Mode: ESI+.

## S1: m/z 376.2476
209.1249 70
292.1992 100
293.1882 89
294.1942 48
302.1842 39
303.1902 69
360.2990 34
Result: Tentative composition C22H34NO4+. This scan alone may not settle the call. Retention time: 12.8 min.

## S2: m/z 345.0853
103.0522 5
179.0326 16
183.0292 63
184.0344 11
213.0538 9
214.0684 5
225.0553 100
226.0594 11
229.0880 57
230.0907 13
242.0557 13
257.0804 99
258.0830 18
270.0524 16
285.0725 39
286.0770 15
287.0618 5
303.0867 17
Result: Reads as metal adduct ion. (p = 0.55). Retention time: 12.2 min.

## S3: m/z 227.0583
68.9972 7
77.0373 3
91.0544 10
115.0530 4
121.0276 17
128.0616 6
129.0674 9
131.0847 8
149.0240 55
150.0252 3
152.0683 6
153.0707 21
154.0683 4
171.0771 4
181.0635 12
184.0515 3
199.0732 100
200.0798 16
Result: Probably not a sample metabolite as such: calcium adduct ion, CaC9H15O4+. (p = 0.57). Retention time: 12.1 min.

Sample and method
Sample origin: Eremophila flaccida
Acquired on: micrOTOF-Q II
Setting: eremean
Material: leaf extract
Phylogenetic clade: h11
Data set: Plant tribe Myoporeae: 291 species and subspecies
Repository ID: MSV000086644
